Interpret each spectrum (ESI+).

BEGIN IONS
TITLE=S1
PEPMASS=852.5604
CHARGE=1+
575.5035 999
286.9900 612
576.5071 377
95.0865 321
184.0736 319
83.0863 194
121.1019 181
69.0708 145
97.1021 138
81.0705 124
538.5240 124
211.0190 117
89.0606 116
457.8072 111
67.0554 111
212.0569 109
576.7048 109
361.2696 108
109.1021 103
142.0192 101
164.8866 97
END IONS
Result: Ion formula probably C43H83NO13P+. It comes off at 8.6 min. CE 30.
Peak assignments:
212.0569 C9H10NO5+
184.0736 C5H15NO4P+
121.1019 C9H13+
109.1021 C8H13+
97.1021 C7H13+
95.0865 C7H11+
89.0606 C4H9O2+
83.0863 C6H11+
81.0705 C6H9+
69.0708 C5H9+
67.0554 C5H7+

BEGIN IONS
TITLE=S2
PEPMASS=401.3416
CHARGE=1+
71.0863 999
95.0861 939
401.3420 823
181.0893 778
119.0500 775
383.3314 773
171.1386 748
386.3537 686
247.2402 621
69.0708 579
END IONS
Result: [M+H]+ of C27H44O2; best candidate, uncertain: 7-Oxocholesterol, CC(C)CCCC(C)C1CCC2C3C(=O)C=C4CC(O)CCC4(C)C3CCC12C. Class: Steroids and steroid derivatives. It comes off at 8.6 min. CE 30.
Structure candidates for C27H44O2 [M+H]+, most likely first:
7-Oxocholesterol, CC(C)CCCC(C)C1CCC2C3C(=O)C=C4CC(O)CCC4(C)C3CCC12C (0.52)
CC(C)CCCC(C)C1CCC2C3C(C=O)=C4CC(O)CCC4(C)C3CCC12C (0.06)
cholesta-5,7-dien-3beta,4beta-diol, CC(C)CCCC(C)C1CCC2C3=CC=C4C(O)C(O)CCC4(C)C3CCC21C (0.05)
CC(C)CCCC(C)C1CCC2C3CC(=O)C4C(=O)CCCC4(C)C3CCC12C (0.05)
Colestolone, CC(C)CCCC(C)C1CC(=O)C2=C3CCC4CC(O)CCC4(C)C3CCC21C (0.04)
none of these (0.28)
Peak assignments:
401.3420 precursor
383.3314 C27H43O+ (loss of H2O)
171.1386 C10H19O2+
119.0500 C8H7O+
95.0861 C7H11+
71.0863 C5H11+
69.0708 C5H9+

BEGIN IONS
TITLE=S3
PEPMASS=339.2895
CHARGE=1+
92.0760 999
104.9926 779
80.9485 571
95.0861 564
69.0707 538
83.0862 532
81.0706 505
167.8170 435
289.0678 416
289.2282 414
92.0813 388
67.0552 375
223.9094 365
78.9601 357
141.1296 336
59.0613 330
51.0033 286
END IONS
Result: Composition C21H39O3+; not identified further. A better scan would help confirm this. Some main peaks are unassigned, so the spectrum may be mixed. It comes off at 8.6 min. CE 30.

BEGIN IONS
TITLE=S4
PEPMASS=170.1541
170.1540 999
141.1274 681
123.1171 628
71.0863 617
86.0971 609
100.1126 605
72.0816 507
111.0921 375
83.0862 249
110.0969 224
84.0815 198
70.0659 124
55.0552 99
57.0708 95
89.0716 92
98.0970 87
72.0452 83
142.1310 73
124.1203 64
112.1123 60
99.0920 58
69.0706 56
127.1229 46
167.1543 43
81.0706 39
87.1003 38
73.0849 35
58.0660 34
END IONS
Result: Ion C10H20NO+, likely [M+H]+ of C10H19NO; structure open. It comes off at 8.7 min. CE 30.
Peak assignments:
170.1540 precursor
141.1274 C9H17O+ (loss of CH3N)
123.1171 C9H15+ (loss of CH5NO)
112.1123 C7H14N+ (loss of C3H6O)
110.0969 C7H12N+ (loss of C3H8O)
100.1126 C6H14N+ (loss of C4H6O)
98.0970 C6H12N+ (loss of C4H8O)
86.0971 C5H12N+ (loss of C5H8O)
84.0815 C5H10N+ (loss of C5H10O)
83.0862 C6H11+ (loss of C4H9NO)
81.0706 C6H9+ (loss of C4H11NO)
72.0816 C4H10N+ (loss of C6H10O)
72.0452 C3H6NO+ (loss of C7H14)
71.0863 C5H11+ (loss of C5H9NO)
70.0659 C4H8N+
69.0706 C5H9+
58.0660 C3H8N+
57.0708 C4H9+
55.0552 C4H7+

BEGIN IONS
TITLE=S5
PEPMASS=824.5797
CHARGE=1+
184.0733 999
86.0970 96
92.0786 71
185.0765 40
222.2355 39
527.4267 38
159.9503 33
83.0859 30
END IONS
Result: Likely the lipid PC 38:5;O (C46H82NO9P, [M+H]+). It comes off at 8.7 min. CE 30.
Peak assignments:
184.0733 C5H15NO4P+
86.0970 C5H12N+

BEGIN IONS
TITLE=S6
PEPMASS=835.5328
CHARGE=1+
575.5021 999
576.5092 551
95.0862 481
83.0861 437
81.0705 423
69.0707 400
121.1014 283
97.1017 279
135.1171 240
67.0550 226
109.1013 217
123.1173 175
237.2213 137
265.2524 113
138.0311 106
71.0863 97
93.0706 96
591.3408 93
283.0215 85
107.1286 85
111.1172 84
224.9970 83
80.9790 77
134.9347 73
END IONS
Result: Composition C43H80O13P+; not identified further. Class: Glycerophospholipids. It comes off at 8.6 min. CE 30.
Peak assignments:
138.0311 C7H6O3+•
135.1171 C10H15+
123.1173 C9H15+
121.1014 C9H13+
111.1172 C8H15+
109.1013 C8H13+
97.1017 C7H13+
95.0862 C7H11+
93.0706 C7H9+
83.0861 C6H11+
81.0705 C6H9+
71.0863 C5H11+
69.0707 C5H9+
67.0550 C5H7+

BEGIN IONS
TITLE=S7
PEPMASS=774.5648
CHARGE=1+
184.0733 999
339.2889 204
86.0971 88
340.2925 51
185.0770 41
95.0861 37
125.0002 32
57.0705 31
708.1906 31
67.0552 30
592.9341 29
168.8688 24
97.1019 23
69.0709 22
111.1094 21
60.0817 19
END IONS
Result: Ion C42H81NO9P+, likely [M+H]+ of C42H80NO9P; structure open. Class: Glycerophospholipids. A better scan would help confirm this. It comes off at 8.8 min. CE 30.
Peak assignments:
184.0733 C5H15NO4P+
86.0971 C5H12N+

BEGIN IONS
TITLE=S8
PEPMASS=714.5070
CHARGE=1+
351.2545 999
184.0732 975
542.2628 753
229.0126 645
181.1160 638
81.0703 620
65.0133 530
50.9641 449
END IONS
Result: Ion formula probably C39H73NO8P+. Class: Glycerophospholipids. It comes off at 8.7 min. CE 30.
Peak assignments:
351.2545 C21H35O4+
229.0126 C5H10O8P+
184.0732 C5H15NO4P+
81.0703 C6H9+

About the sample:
Organism or sample type: Homo sapiens
Acquired on: Thermo Q Exactive Orbitrap
Study design: Untargeted lipidomics of three human cell types (THP1, K562 and mobilized peripheral blood CD34+ cells) at baseline, focusing on phospholipids relevant to endosomal antiviral immunity. The design compares cell types, each with three replicates, in both ionisation polarities.
Material: cultured cells
Strain: THP1
Genotype: IFITM3 overexpression
Sample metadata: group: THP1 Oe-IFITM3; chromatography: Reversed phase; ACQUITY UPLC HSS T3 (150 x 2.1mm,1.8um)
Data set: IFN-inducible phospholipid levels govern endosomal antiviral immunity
